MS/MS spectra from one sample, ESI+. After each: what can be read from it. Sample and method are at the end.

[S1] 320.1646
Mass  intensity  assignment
70.067  10
72.082  20  C4H10N+
84.081  15  C5H10N+
86.097  29  C5H12N+
87.058  9
104.053  37  C4H10NS+
110.071  55  C5H8N3+
116.070  9  C5H10NO2+
120.080  100
121.084  9
129.103  19
130.085  15
132.101  48  C6H14NO2+
136.077  38  C8H10NO+
141.066  9  C6H9N2O2+
143.118  47  C7H15N2O+
147.112  10  C6H15N2O2+
149.074  13  C5H13N2OS+
158.090  8
159.058  11  C6H11N2OS+
166.085  63  C9H12NO2+
170.061  9
175.116  11  C9H19OS+
177.100  17
189.122  29
191.084  14  C7H15N2O2S+
201.121  12
223.106  12
Identity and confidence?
Ion C13H26N3O4S+, likely [M+H]+ of C13H25N3O4S; structure open. A better scan would help confirm this. Confidence 0.90. Observed at 168 s.

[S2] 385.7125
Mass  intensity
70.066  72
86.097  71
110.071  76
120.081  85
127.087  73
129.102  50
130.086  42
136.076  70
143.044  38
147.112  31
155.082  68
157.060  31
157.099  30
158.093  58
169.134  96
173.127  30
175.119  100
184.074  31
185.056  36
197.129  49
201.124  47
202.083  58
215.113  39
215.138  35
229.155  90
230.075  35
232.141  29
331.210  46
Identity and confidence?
Small ions: 143.044 C5H7N2O3+, 86.097 C5H12N+, 70.066 C4H8N+. Often a marker: 70.066 (proline immonium); isomers are possible. Observed at 169 s.

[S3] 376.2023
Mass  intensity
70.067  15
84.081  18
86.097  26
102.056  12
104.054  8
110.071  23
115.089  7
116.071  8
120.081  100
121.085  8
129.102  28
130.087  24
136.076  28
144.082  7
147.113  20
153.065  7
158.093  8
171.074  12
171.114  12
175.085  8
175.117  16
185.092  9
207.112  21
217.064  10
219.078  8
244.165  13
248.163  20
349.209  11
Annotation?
Small ions: 130.087 C6H12NO2+, 116.071 C5H10NO2+, 102.056 C4H8NO2+, 86.097 C5H12N+, 84.081 C5H10N+. Often a marker: 86.097 (leucine or isoleucine immonium), 84.081 (lysine or pipecolate immonium); isomers are possible. Observed at 163 s.

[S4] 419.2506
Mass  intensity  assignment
72.082  37
86.097  25  C5H12N+
98.061  12  C5H8NO+
102.056  14  C4H8NO2+
116.071  94  C5H10NO2+
132.102  32  C6H14NO2+
136.075  9
141.065  19
143.081  43  C6H11N2O2+
143.118  11  C7H15N2O+
158.091  12
159.077  30  C6H11N2O3+
161.092  83  C6H13N2O3+
162.093  11
171.076  100  C7H11N2O3+
172.077  9
173.128  51  C8H17N2O2+
183.113  14  C9H15N2O2+
186.086  12  C7H12N3O3+
187.072  18  C7H11N2O4+
187.107  9  C8H15N2O3+
189.087  57  C7H13N2O4+
189.124  15  C8H17N2O3+
201.123  42  C9H17N2O3+
229.120  11  C10H17N2O4+
231.170  37  C11H23N2O3+
242.149  16  C11H20N3O3+
270.144  28  C12H20N3O4+
Best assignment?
Tentatively CC(C)CC(NC(=O)C(NC(=O)C(NC(=O)C(N)CO)C(C)O)C(C)C)C(=O)O or a related isomer (C18H34N4O7, [M+H]+). Likely class: Carboxylic acids and derivatives. Confidence 0.51. Observed at 158 s.
Ranked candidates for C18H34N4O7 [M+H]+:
- CC(C)CC(NC(=O)C(NC(=O)C(NC(=O)C(N)CO)C(C)O)C(C)C)C(=O)O 0.22
- CCC(C)C(NC(=O)C(NC(=O)C(NC(=O)C(N)CO)C(C)O)C(C)C)C(=O)O (in silico) 0.04
- something else 0.74

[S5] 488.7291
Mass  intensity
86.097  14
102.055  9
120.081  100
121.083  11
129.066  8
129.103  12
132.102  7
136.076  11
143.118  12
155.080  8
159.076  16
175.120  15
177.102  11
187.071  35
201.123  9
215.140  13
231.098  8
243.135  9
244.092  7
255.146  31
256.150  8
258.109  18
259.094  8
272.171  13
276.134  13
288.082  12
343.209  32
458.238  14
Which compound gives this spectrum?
Small ions: 159.076 C6H11N2O3+, 102.055 C4H8NO2+, 86.097 C5H12N+. Observed at 165 s.

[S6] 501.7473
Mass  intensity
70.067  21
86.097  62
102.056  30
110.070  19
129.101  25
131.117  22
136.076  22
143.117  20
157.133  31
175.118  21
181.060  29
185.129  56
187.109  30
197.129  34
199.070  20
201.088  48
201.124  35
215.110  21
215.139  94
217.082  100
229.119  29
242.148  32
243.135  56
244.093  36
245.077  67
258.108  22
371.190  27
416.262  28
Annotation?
Small ions: 86.097 C5H12N+. Often a marker: 86.097 (leucine or isoleucine immonium); isomers are possible. Observed at 167 s.

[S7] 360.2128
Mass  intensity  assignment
70.067  16
72.082  39  C4H10N+
84.045  36  C4H6NO+
84.081  12  C5H10N+
86.098  73  C5H12N+
102.055  52  C4H8NO2+
110.071  18  C5H8N3+
116.070  22  C5H10NO2+
118.086  14  C5H12NO2+
120.082  10
129.066  19  C5H9N2O2+
129.103  15
130.086  7  C6H12NO2+
132.102  45  C6H14NO2+
136.075  15  C8H10NO+
143.117  9  C7H15N2O+
147.115  8
156.102  8  C8H14NO2+
175.118  7
183.112  39  C9H15N2O2+
189.088  7  C7H13N2O4+
197.128  100  C10H17N2O2+
198.131  12
201.123  60  C9H17N2O3+
215.139  39  C10H19N2O3+
229.118  53  C10H17N2O4+
243.134  73  C11H19N2O4+
247.110  26  C13H15N2O3+
Best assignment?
Tentatively Glu-Leu-Val, CC(C)CC(NC(=O)C(N)CCC(=O)O)C(=O)NC(C(=O)O)C(C)C or a related isomer (C16H29N3O6, [M+H]+). Confidence 0.52. Observed at 165 s.
Ranked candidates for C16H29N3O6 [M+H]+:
- Val-Glu-Leu, CC(C)CC(NC(=O)C(CCC(=O)O)NC(=O)C(N)C(C)C)C(=O)O 0.11
- Glu-Leu-Val, CC(C)CC(NC(=O)C(N)CCC(=O)O)C(=O)NC(C(=O)O)C(C)C 0.06
- Val-Glu-Ile, CCC(C)C(NC(=O)C(CCC(=O)O)NC(=O)C(N)C(C)C)C(=O)O 0.06
- Glu-Val-Leu, CC(C)CC(NC(=O)C(NC(=O)C(N)CCC(=O)O)C(C)C)C(=O)O 0.04
- Glu-Ile-Val, CCC(C)C(NC(=O)C(N)CCC(=O)O)C(=O)NC(C(=O)O)C(C)C 0.03
- something else 0.70

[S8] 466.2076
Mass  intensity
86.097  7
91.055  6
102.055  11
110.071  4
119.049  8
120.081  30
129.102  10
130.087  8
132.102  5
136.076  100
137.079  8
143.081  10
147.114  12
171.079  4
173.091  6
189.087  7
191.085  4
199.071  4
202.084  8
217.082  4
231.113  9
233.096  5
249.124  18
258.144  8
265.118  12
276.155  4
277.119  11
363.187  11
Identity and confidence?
Small ions: 130.087 C6H12NO2+, 102.055 C4H8NO2+, 91.055 C7H7+, 86.097 C5H12N+. Observed at 170 s.

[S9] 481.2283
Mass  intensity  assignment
70.067  16
86.097  10  C5H12N+
102.055  13  C4H8NO2+
120.081  10
129.102  11
133.061  13  C4H9N2O3+
136.075  28  C8H10NO+
147.076  22  C5H11N2O3+
157.061  16  C6H9N2O3+
175.071  17  C6H11N2O4+
189.086  25
199.071  17  C8H11N2O4+
213.087  29  C9H13N2O4+
215.140  20  C10H19N2O3+
216.097  10  C8H14N3O4+
217.082  42  C8H13N2O5+
226.082  11  C9H12N3O4+
230.113  100  C9H16N3O4+
231.115  13
241.083  10  C10H13N2O5+
244.093  29  C9H14N3O5+
259.091  20  C10H15N2O6+
263.140  26  C14H19N2O3+
286.104  10  C11H16N3O6+
346.126  25  C13H20N3O8+
355.123  12
373.135  15  C14H21N4O8+
391.146  16
Which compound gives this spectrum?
Ion formula probably C22H33N4O8+. A better scan would help confirm this. Confidence 0.54. Observed at 168 s.

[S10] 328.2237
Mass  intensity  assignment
70.067  23
72.082  7  C4H10N+
86.097  13  C5H12N+
110.072  12  C5H8N3+
120.082  12
129.102  6
136.076  6  C8H10NO+
156.077  5  C6H10N3O2+
169.132  7
183.149  11  C10H19N2O+
215.139  27  C10H19N2O3+
216.142  4
229.154  100  C11H21N2O3+ (C5H9NO lost)
230.160  8
Identity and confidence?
Tentatively CCC(C)C(NC(=O)C1CCCN1C(=O)C(N)C(C)C)C(=O)O or a related isomer (C16H29N3O4, [M+H]+). Confidence 0.52. Observed at 160 s.
Ranked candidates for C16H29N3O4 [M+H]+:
- CCC(C)C(NC(=O)C1CCCN1C(=O)C(N)C(C)C)C(=O)O 0.32
- Diprotin B, CC(C)CC(NC(=O)C1CCCN1C(=O)C(N)C(C)C)C(=O)O 0.21
- Ile-Pro-Val, CCC(C)C(N)C(=O)N1CCCC1C(=O)NC(C(=O)O)C(C)C 0.04
- something else 0.43

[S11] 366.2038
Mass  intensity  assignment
72.083  5
84.082  4
86.097  14  C5H12N+
101.072  9  C4H9N2O+
110.071  32  C5H8N3+
120.081  25
128.107  16  C7H14NO+
129.103  18
130.065  4  C9H8N+
132.080  4  C9H10N+
136.076  100  C8H10NO+
137.078  8
147.112  7  C6H15N2O2+
155.119  6
159.088  7
164.117  4
166.062  5  C7H8N3O2+
166.087  7  C9H12NO2+
167.085  5  C13H11+
173.128  95  C8H17N2O2+
174.131  5
175.118  7
201.124  7  C9H17N2O3+
207.112  16  C11H15N2O2+
209.140  5  C9H21O5+
Annotation?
Ion C18H28N3O5+, likely [M+H]+ of C18H27N3O5; structure open. Confidence 0.75. Observed at 170 s.

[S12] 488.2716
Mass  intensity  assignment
70.066  10  C4H8N+
84.045  10  C4H6NO+
86.097  26  C5H12N+
102.055  11  C4H8NO2+
120.081  100
121.085  10
129.066  19  C5H9N2O2+
129.102  12
136.075  16  C8H10NO+
158.094  12
159.077  10  C6H11N2O3+
175.118  13  C6H15N4O2+
177.103  15  C10H13N2O+
187.072  15  C7H11N2O4+
200.139  12  C9H18N3O2+
201.123  17  C9H17N2O3+
215.139  29  C10H19N2O3+
229.119  10  C10H17N2O4+
230.113  15  C9H16N3O4+
240.098  12  C10H14N3O4+
244.093  11  C9H14N3O5+
255.145  30
258.109  23  C10H16N3O5+
272.171  11  C11H22N5O3+
276.134  10
288.083  10  C10H14N3O7+
343.211  26
458.236  15  C20H34N4O8+•
What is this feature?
Ion C21H38N5O8+, likely [M+H]+ of C21H37N5O8; structure open. A better scan would help confirm this. Confidence 0.86. Observed at 164 s.

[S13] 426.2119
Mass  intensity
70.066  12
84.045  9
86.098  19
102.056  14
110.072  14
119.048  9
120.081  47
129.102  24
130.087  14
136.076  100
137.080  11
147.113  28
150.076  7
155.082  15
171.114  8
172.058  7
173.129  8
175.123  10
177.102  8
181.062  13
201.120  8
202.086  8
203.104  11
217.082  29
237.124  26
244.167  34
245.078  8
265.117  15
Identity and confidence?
Small ions: 147.113 C6H15N2O2+, 130.087 C6H12NO2+, 102.056 C4H8NO2+, 86.098 C5H12N+, 84.045 C4H6NO+, 70.066 C4H8N+. Often a marker: 86.098 (leucine or isoleucine immonium); isomers are possible. Observed at 162 s.

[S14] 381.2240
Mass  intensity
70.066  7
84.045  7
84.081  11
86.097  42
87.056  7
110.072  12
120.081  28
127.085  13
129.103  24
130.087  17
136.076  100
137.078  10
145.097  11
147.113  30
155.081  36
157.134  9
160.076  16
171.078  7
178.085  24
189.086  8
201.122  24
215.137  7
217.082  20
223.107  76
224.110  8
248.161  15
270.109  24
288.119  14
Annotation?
Small ions: 87.056 C3H7N2O+, 86.097 C5H12N+, 84.081 C5H10N+, 84.045 C4H6NO+, 70.066 C4H8N+. Often a marker: 86.097 (leucine or isoleucine immonium); isomers are possible. Observed at 166 s.

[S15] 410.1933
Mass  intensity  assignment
84.047  7
85.040  7  C3H5N2O+
86.097  16  C5H12N+
107.048  7  C7H7O+
110.071  16  C5H8N3+
119.049  7  C8H7O+
120.080  22
129.102  11
136.076  100  C8H10NO+
137.079  9
138.091  6  C8H12NO+
141.102  14  C7H13N2O+
146.060  18  C9H8NO+
147.067  6
147.112  13
156.103  20  C8H14NO2+
159.092  6  C10H11N2+
165.054  9  C9H9O3+
182.081  7  C9H12NO3+
183.114  7  C9H15N2O2+
188.070  9  C11H10NO2+
191.082  9  C10H11N2O2+
201.124  83  C9H17N2O3+
202.126  6
205.098  6  C11H13N2O2+
216.069  7
233.090  8
250.119  15  C12H16N3O3+
Which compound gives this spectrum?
Ion C19H28N3O7+, likely [M+H]+ of C19H27N3O7; structure open. Likely class: Polypeptides. Confidence 0.91. Observed at 160 s.
Ranked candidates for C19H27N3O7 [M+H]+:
- Asp-Leu-Tyr, CC(C)CC(NC(=O)C(N)CC(=O)O)C(=O)NC(Cc1ccc(O)cc1)C(=O)O 0.30
- Asp-Ile-Tyr, CCC(C)C(NC(=O)C(N)CC(=O)O)C(=O)NC(Cc1ccc(O)cc1)C(=O)O 0.07
- something else 0.63

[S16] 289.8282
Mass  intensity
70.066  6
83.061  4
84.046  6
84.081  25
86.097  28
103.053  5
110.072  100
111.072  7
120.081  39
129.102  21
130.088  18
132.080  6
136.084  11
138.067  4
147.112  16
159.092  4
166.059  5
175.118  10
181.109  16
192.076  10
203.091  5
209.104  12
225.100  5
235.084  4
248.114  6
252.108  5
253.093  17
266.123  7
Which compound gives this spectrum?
Small ions: 86.097 C5H12N+, 84.081 C5H10N+, 70.066 C4H8N+. Often a marker: 86.097 (leucine or isoleucine immonium), 84.081 (lysine or pipecolate immonium); isomers are possible. Observed at 172 s.

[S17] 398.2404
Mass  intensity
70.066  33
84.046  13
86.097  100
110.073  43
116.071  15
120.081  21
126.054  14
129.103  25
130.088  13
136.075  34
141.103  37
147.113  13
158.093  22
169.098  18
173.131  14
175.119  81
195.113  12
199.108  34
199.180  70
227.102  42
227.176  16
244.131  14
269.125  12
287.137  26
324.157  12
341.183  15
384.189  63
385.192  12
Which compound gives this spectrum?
Small ions: 130.088 C6H12NO2+, 116.071 C5H10NO2+, 86.097 C5H12N+, 70.066 C4H8N+. Often a marker: 86.097 (leucine or isoleucine immonium), 70.066 (proline immonium); isomers are possible. Observed at 171 s.

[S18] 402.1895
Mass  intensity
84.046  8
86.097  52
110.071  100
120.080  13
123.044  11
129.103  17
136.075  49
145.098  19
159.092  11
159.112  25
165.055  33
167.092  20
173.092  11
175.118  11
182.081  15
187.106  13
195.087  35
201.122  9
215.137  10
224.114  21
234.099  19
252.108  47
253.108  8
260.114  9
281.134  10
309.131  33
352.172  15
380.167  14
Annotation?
Tentative formulas, best first: C17H28N3O8+, score 0.11. Small ions: 86.097 C5H12N+. Often a marker: 86.097 (leucine or isoleucine immonium); isomers are possible. Observed at 159 s.

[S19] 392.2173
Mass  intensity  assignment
70.067  36
72.082  16  C4H10N+
84.046  16
84.082  17  C5H10N+
86.097  52  C5H12N+
101.071  20  C4H9N2O+
102.056  15  C4H8NO2+
110.071  100  C5H8N3+
120.081  100
129.101  49
130.086  31  C6H12NO2+
136.076  57  C8H10NO+
143.117  24  C7H15N2O+
147.111  25
155.085  15  C12H11+
166.086  23  C9H12NO2+
167.081  37  C8H11N2O2+
175.119  18
183.110  20
185.094  23  C11H11N3+•
189.088  26  C7H13N2O4+
199.071  17  C8H11N2O4+
201.122  19  C9H17N2O3+
213.088  13  C9H13N2O4+
217.082  36  C8H13N2O5+
266.120  15
279.134  54  C14H19N2O4+
346.126  15
Identity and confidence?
Tentatively Ile-Pro-Tyr, CCC(C)C(N)C(=O)N1CCCC1C(=O)NC(Cc1ccc(O)cc1)C(=O)O or a related isomer (C20H29N3O5, [M+H]+). A better scan would help confirm this. Confidence 0.51. Observed at 167 s.
Ranked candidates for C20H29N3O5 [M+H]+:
- Ile-Pro-Tyr, CCC(C)C(N)C(=O)N1CCCC1C(=O)NC(Cc1ccc(O)cc1)C(=O)O 0.09
- Leu-Pro-Tyr, CC(C)CC(N)C(=O)N1CCCC1C(=O)NC(Cc1ccc(O)cc1)C(=O)O 0.03
- something else 0.88

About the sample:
Sample origin: Mus musculus
Mass spectrometer: impact
Sample: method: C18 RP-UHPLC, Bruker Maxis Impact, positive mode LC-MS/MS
